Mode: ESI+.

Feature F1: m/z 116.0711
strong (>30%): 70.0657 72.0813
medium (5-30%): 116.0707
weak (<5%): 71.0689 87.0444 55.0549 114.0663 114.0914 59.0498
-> [M+H]+ of C5H9NO2; best candidate, uncertain: Proline, O=C(O)C1CCCN1. Likely class: Carboxylic acids and derivatives. It comes off at 2.4 min.
Peaks: 55.0549: C4H7+ loss of CH3NO2 | 70.0657: C4H8N+ loss of CH2O2 | 72.0813: C4H10N+ loss of CO2 | 87.0444: C4H7O2+ loss of CH3N | 116.0707: C5H10NO2+ (precursor)
Possible structures for C5H9NO2 [M+H]+ (probability): Proline, O=C(O)C1CCCN1 0.68 | 2-imino-3-methylbutanoic acid, CC(C)C(=N)C(=O)O 0.04 | 2-(prop-1-enylamino)acetic acid, CC=CNCC(=O)O 0.03 | none of these 0.25

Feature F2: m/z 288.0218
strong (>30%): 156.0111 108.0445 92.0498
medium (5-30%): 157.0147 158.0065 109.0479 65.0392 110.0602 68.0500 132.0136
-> Likely formula C10H10ClN3O3S ([M+H]+, ion C10H11ClN3O3S+). This scan alone may not settle the call. It comes off at 2.4 min.
Peaks: 65.0392: C5H5+ | 68.0500: C4H6N+ | 92.0498: C6H6N+ | 108.0445: C6H6NO+ | 110.0602: C6H8NO+ | 156.0111: C6H6NO2S+
Possible structures for C10H10ClN3O3S [M+H]+ (probability): Cc1onc(NS(=O)(=O)c2ccc(N)cc2)c1Cl 0.47 | none of these 0.53

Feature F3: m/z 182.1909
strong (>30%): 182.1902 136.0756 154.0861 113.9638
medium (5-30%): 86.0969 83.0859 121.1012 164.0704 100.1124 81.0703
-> Tentative composition C12H24N+. This scan alone may not settle the call. It comes off at 2.4 min.

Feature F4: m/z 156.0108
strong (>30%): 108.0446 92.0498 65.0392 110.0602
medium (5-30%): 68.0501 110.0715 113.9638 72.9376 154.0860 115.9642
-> Likely Sulfanilic acid, Nc1ccc(S(=O)(=O)O)cc1 (C6H7NO3S, [M+H-H2O]+). It comes off at 2.4 min.
Peaks: 65.0392: C5H5+ loss of CHNO2S | 68.0501: C4H6N+ loss of C2O2S | 92.0498: C6H6N+ from *c1ccc(N)cc1 | 108.0446: C6H6NO+ loss of OS | 113.9638: C3NO2S+ loss of C3H6
Possible structures for C6H7NO3S [M+H-H2O]+ (probability): Sulfanilic acid, Nc1ccc(S(=O)(=O)O)cc1 0.78 | 6-iminocyclohexa-1,4-diene-1-sulfonic acid, N=C1C=CCC=C1S(=O)(=O)O 0.07 | 1H-azepine-3-sulfonic acid, O=S(=O)(O)C1=CNC=CC=C1 0.04 | none of these 0.11

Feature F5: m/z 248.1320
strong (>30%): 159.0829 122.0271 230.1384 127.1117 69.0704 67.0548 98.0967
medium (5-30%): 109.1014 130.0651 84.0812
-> Likely formula C11H21NO3S ([M+H]+, ion C11H22NO3S+). Likely class: Carboxylic acids and derivatives. This scan alone may not settle the call. It comes off at 2.4 min.
Peaks: 67.0548: C5H7+ | 69.0704: C5H9+ | 84.0812: C5H10N+ | 98.0967: C6H12N+ | 109.1014: C8H13+ | 122.0271: C3H8NO2S+ | 127.1117: C8H15O+ | 130.0651: C9H8N+
Possible structures for C11H21NO3S [M+H]+ (probability): CCCCCC(=O)CCSCC(N)C(=O)O (in silico) 0.13 | none of these 0.87

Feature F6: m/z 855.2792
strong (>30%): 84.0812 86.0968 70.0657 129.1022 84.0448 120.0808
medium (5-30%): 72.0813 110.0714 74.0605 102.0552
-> Low-mass fragments fit 120.0808 C8H10N+, 110.0714 C5H8N3+, 102.0552 C4H8NO2+, 86.0968 C5H12N+, 84.0812 C5H10N+, 84.0448 C4H6NO+, 74.0605 C3H8NO+, 72.0813 C4H10N+, 70.0657 C4H8N+. Commonly read as 120.0808 (phenylalanine immonium), 110.0714 (histidine immonium), 86.0968 (leucine or isoleucine immonium), though other structures fit. It comes off at 2.4 min.

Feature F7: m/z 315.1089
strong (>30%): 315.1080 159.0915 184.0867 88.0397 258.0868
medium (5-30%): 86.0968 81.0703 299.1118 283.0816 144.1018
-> Low-mass fragments fit 159.0915 C10H11N2+, 88.0397 C3H6NO2+, 86.0968 C5H12N+, 81.0703 C6H9+. Commonly read as 159.0915 (tryptophan immonium), 86.0968 (leucine or isoleucine immonium), though other structures fit. Formula candidates: C15H15N4O4+ (83% of fragment height). It comes off at 2.4 min.

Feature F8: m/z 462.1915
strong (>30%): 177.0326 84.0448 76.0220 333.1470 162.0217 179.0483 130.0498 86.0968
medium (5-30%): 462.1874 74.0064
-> Likely formula C19H31N3O8S ([M+H]+, ion C19H32N3O8S+). Likely class: Carboxylic acids and derivatives. It comes off at 2.4 min.
Peaks: 74.0064: C2H4NS+ | 76.0220: C2H6NS+ | 84.0448: C4H6NO+ | 86.0968: C5H12N+ | 130.0498: C5H8NO3+ | 162.0217: C5H8NO3S+ | 177.0326: C5H9N2O3S+ | 179.0483: C5H11N2O3S+ | 333.1470: C14H25N2O5S+ | 462.1874: C19H32N3O8S+ (precursor)
Possible structures for C19H31N3O8S [M+H]+ (probability): CCCCCC1OC(=O)CC1SCC(NC(=O)CCC(N)C(=O)O)C(=O)NCC(=O)O (in silico) 0.08 | CCCCC=CC(CC(=O)O)SCC(NC(=O)CCC(N)C(=O)O)C(=O)NCC(=O)O (in silico) 0.03 | none of these 0.89

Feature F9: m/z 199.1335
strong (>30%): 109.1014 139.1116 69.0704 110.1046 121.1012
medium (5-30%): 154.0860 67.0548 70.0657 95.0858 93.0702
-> Low-mass fragments fit 121.1012 C9H13+, 109.1014 C8H13+, 95.0858 C7H11+, 93.0702 C7H9+, 69.0704 C5H9+, 67.0548 C5H7+. It comes off at 2.4 min.

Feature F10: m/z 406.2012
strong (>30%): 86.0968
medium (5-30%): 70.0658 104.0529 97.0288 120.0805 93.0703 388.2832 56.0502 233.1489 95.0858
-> Tentative composition C17H32N3O6S+. This scan alone may not settle the call. It comes off at 2.4 min.
Peaks: 56.0502: C3H6N+ | 70.0658: C4H8N+ | 86.0968: C5H12N+ | 93.0703: C7H9+ | 95.0858: C7H11+ | 97.0288: C5H5O2+ | 104.0529: C4H10NS+ | 120.0805: C8H10N+ | 233.1489: C10H21N2O4+
Possible structures for C17H31N3O6S [M+H]+ (probability): COC(=O)C(CO)NC(=O)C(CC(C)C)NC(=O)C(CCSC)NC(C)=O (in silico) 0.11 | none of these 0.89

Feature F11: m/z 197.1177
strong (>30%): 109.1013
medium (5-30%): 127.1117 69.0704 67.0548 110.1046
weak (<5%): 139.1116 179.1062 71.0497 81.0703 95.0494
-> Tentative composition C11H17O3+. This scan alone may not settle the call. It comes off at 2.4 min.
Peaks: 67.0548: C5H7+ | 69.0704: C5H9+ | 71.0497: C4H7O+ | 109.1013: C8H13+ loss of C3H4O3 | 127.1117: C8H15O+ loss of C3H2O2 | 139.1116: C9H15O+ loss of C2H2O2 | 179.1062: C11H15O2+ loss of H2O

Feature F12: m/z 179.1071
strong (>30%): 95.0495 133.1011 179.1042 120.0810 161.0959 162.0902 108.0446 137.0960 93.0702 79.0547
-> Precursor loses C2H2O to 137.0960, CH2O2 to 133.1011. Low-mass fragments fit 133.1011 C10H13+, 120.0810 C8H10N+, 108.0446 C6H6NO+, 95.0495 C6H7O+, 93.0702 C7H9+, 79.0547 C6H7+. Commonly read as 120.0810 (phenylalanine immonium), though other structures fit. It comes off at 2.4 min.

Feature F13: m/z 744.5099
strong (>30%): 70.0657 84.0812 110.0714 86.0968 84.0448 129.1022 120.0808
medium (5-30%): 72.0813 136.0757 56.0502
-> Low-mass fragments fit 120.0808 C8H10N+, 110.0714 C5H8N3+, 86.0968 C5H12N+, 84.0812 C5H10N+, 84.0448 C4H6NO+, 72.0813 C4H10N+, 70.0657 C4H8N+, 56.0502 C3H6N+. Commonly read as 120.0808 (phenylalanine immonium), 110.0714 (histidine immonium), 86.0968 (leucine or isoleucine immonium), though other structures fit. It comes off at 2.5 min.

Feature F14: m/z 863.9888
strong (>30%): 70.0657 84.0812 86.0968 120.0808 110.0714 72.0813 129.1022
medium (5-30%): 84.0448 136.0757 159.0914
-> Low-mass fragments fit 159.0914 C10H11N2+, 120.0808 C8H10N+, 110.0714 C5H8N3+, 86.0968 C5H12N+, 84.0812 C5H10N+, 84.0448 C4H6NO+, 72.0813 C4H10N+, 70.0657 C4H8N+. Commonly read as 120.0808 (phenylalanine immonium), 110.0714 (histidine immonium), 86.0968 (leucine or isoleucine immonium), though other structures fit. It comes off at 2.5 min.

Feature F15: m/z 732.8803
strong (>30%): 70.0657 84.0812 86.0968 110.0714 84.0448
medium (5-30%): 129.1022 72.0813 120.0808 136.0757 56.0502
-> Low-mass fragments fit 120.0808 C8H10N+, 110.0714 C5H8N3+, 86.0968 C5H12N+, 84.0812 C5H10N+, 84.0448 C4H6NO+, 72.0813 C4H10N+, 70.0657 C4H8N+, 56.0502 C3H6N+. Commonly read as 120.0808 (phenylalanine immonium), 110.0714 (histidine immonium), 86.0968 (leucine or isoleucine immonium), though other structures fit. It comes off at 2.5 min.

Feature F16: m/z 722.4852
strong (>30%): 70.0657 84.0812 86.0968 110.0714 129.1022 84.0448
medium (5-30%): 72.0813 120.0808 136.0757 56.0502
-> Tentative composition C40H68NO10+. This ion alone may not settle the call. It comes off at 2.5 min.
Peaks: 56.0502: C3H6N+ | 70.0657: C4H8N+ | 72.0813: C4H10N+ | 84.0448: C4H6NO+ | 84.0812: C5H10N+ | 86.0968: C5H12N+ | 120.0808: C8H10N+ | 136.0757: C8H10NO+

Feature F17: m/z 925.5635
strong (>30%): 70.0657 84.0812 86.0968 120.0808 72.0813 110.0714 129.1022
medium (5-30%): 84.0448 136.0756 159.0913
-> Low-mass fragments fit 159.0913 C10H11N2+, 120.0808 C8H10N+, 110.0714 C5H8N3+, 86.0968 C5H12N+, 84.0812 C5H10N+, 84.0448 C4H6NO+, 72.0813 C4H10N+, 70.0657 C4H8N+. Commonly read as 120.0808 (phenylalanine immonium), 110.0714 (histidine immonium), 86.0968 (leucine or isoleucine immonium), though other structures fit. It comes off at 2.5 min.

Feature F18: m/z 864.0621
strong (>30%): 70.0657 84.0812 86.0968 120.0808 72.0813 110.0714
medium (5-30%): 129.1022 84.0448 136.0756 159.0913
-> Low-mass fragments fit 159.0913 C10H11N2+, 120.0808 C8H10N+, 110.0714 C5H8N3+, 86.0968 C5H12N+, 84.0812 C5H10N+, 84.0448 C4H6NO+, 72.0813 C4H10N+, 70.0657 C4H8N+. Commonly read as 120.0808 (phenylalanine immonium), 110.0714 (histidine immonium), 86.0968 (leucine or isoleucine immonium), though other structures fit. It comes off at 2.5 min.

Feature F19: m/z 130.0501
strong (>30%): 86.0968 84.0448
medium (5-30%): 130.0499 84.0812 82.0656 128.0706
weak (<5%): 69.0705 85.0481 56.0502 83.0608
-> Composition C5H8NO3+; not identified further. Much of the strong signal is not assigned to this ion. It comes off at 2.5 min.

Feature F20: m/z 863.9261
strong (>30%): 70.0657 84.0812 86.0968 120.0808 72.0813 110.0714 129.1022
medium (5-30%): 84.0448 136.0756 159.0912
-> Low-mass fragments fit 159.0912 C10H11N2+, 120.0808 C8H10N+, 110.0714 C5H8N3+, 86.0968 C5H12N+, 84.0812 C5H10N+, 84.0448 C4H6NO+, 72.0813 C4H10N+, 70.0657 C4H8N+. Commonly read as 120.0808 (phenylalanine immonium), 110.0714 (histidine immonium), 86.0968 (leucine or isoleucine immonium), though other structures fit. It comes off at 2.5 min.

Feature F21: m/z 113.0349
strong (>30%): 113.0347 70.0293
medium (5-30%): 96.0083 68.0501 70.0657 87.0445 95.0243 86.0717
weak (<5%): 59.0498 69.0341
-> Likely formula C4H4N2O2 ([M+H]+, ion C4H5N2O2+). It comes off at 2.5 min.
Peaks: 70.0293: C3H4NO+ loss of HNCO | 95.0243: C4H3N2O+ loss of H2O | 96.0083: C4H2NO2+ loss of NH3 | 113.0347: C4H5N2O2+ (precursor)
Possible structures for C4H4N2O2 [M+H]+ (probability): Uracil, O=c1cc[nH]c(=O)[nH]1 0.23 | none of these 0.77

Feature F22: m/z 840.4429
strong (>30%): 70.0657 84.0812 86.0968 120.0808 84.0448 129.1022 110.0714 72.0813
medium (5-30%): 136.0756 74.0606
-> Low-mass fragments fit 120.0808 C8H10N+, 110.0714 C5H8N3+, 86.0968 C5H12N+, 84.0812 C5H10N+, 84.0448 C4H6NO+, 74.0606 C3H8NO+, 72.0813 C4H10N+, 70.0657 C4H8N+. Commonly read as 120.0808 (phenylalanine immonium), 110.0714 (histidine immonium), 86.0968 (leucine or isoleucine immonium), though other structures fit. It comes off at 2.5 min.

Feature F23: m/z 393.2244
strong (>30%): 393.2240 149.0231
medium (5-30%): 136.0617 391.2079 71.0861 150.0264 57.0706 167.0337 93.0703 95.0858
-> Tentative composition C20H34NaO6+. It comes off at 2.6 min.
Peaks: 57.0706: C4H9+ | 71.0861: C5H11+ | 93.0703: C7H9+ | 95.0858: C7H11+ | 149.0231: C8H5O3+ | 167.0337: C8H7O4+ | 393.2240: C20H34NaO6+ (precursor)

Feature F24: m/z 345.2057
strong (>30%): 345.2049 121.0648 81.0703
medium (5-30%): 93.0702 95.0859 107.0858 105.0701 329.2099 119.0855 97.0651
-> Low-mass fragments fit 119.0855 C9H11+, 107.0858 C8H11+, 105.0701 C8H9+, 97.0651 C6H9O+, 95.0859 C7H11+, 93.0702 C7H9+, 81.0703 C6H9+. It comes off at 2.6 min.

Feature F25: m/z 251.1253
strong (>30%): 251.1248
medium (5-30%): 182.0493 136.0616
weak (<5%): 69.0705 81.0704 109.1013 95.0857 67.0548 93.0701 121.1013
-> Likely formula C12H20O4 ([M+Na]+, ion C12H20NaO4+). This ion alone may not settle the call. It comes off at 2.6 min.
Peaks: 67.0548: C5H7+ | 69.0705: C5H9+ | 81.0704: C6H9+ | 93.0701: C7H9+ | 95.0857: C7H11+ | 109.1013: C8H13+ | 121.1013: C9H13+ | 251.1248: C12H20NaO4+ (precursor)

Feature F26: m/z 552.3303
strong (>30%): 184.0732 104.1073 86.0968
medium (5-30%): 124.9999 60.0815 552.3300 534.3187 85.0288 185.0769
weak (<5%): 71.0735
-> A weak lead: LPC 18:2;O2, C26H50NO9P, [M+H]+. It comes off at 2.6 min.
Peaks: 60.0815: C3H10N+ | 85.0288: C4H5O2+ | 86.0968: C5H12N+ | 104.1073: C5H14NO+ | 124.9999: C2H6O4P+ | 184.0732: C5H15NO4P+ | 534.3187: C26H49NO8P+ loss of H2O | 552.3300: C26H51NO9P+ (precursor)

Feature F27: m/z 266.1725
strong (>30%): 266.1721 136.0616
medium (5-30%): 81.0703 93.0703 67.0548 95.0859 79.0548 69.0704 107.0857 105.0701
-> Composition C13H25NNaO3+; not identified further. This ion alone may not settle the call. It comes off at 2.6 min.
Peaks: 67.0548: C5H7+ | 69.0704: C5H9+ | 79.0548: C6H7+ | 81.0703: C6H9+ | 93.0703: C7H9+ | 95.0859: C7H11+ | 105.0701: C8H9+ | 107.0857: C8H11+ | 266.1721: C13H25NNaO3+ (precursor)

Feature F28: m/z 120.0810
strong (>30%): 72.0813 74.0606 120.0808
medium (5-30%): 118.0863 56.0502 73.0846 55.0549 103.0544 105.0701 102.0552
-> Composition C8H10N+; not identified further. It comes off at 2.6 min.

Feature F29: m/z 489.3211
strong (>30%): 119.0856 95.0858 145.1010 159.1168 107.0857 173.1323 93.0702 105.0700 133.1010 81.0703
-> Low-mass fragments fit 173.1323 C13H17+, 159.1168 C12H15+, 145.1010 C11H13+, 133.1010 C10H13+, 119.0856 C9H11+, 107.0857 C8H11+, 105.0700 C8H9+, 95.0858 C7H11+, 93.0702 C7H9+, 81.0703 C6H9+. It comes off at 2.6 min.

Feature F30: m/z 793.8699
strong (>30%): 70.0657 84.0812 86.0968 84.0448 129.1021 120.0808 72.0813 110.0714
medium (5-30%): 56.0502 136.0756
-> Low-mass fragments fit 120.0808 C8H10N+, 110.0714 C5H8N3+, 86.0968 C5H12N+, 84.0812 C5H10N+, 84.0448 C4H6NO+, 72.0813 C4H10N+, 70.0657 C4H8N+, 56.0502 C3H6N+. Commonly read as 120.0808 (phenylalanine immonium), 110.0714 (histidine immonium), 86.0968 (leucine or isoleucine immonium), though other structures fit. It comes off at 2.6 min.

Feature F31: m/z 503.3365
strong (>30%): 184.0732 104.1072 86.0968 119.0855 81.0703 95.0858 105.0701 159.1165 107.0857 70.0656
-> Low-mass fragments fit 159.1165 C12H15+, 119.0855 C9H11+, 107.0857 C8H11+, 105.0701 C8H9+, 104.1072 C5H14NO+, 95.0858 C7H11+, 86.0968 C5H12N+, 81.0703 C6H9+, 70.0656 C4H8N+. Commonly read as 104.1072 (choline), 70.0656 (proline immonium), though other structures fit. It comes off at 2.6 min.

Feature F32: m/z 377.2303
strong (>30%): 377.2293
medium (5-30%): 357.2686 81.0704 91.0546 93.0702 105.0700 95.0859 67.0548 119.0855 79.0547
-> Low-mass fragments fit 119.0855 C9H11+, 105.0700 C8H9+, 95.0859 C7H11+, 93.0702 C7H9+, 91.0546 C7H7+, 81.0704 C6H9+, 79.0547 C6H7+, 67.0548 C5H7+. Commonly read as 91.0546 (benzyl or tropylium), though other structures fit. It comes off at 2.7 min.

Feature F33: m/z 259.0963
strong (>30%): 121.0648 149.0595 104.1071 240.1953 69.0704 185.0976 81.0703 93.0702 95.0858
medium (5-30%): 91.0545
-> Precursor loses C2H2O3 to 185.0976. Low-mass fragments fit 104.1071 C5H14NO+, 95.0858 C7H11+, 93.0702 C7H9+, 91.0545 C7H7+, 81.0703 C6H9+, 69.0704 C5H9+. Commonly read as 104.1071 (choline), 91.0545 (benzyl or tropylium), though other structures fit. It comes off at 2.7 min.

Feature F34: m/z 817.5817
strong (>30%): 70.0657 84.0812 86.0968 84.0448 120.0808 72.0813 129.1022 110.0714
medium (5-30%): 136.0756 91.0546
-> Low-mass fragments fit 120.0808 C8H10N+, 110.0714 C5H8N3+, 91.0546 C7H7+, 86.0968 C5H12N+, 84.0812 C5H10N+, 84.0448 C4H6NO+, 72.0813 C4H10N+, 70.0657 C4H8N+. Commonly read as 120.0808 (phenylalanine immonium), 110.0714 (histidine immonium), 84.0812 (lysine or pipecolate immonium), though other structures fit. It comes off at 2.7 min.

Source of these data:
Source: Mus musculus
Mass spectrometer: Q Exactive Plus
Treatment: infected, vehicle (water)
Time: 17 days after infection
Strain: C3H/HeJ
Health: acute Chagas disease
Method: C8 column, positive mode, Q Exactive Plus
Material: liver
Project: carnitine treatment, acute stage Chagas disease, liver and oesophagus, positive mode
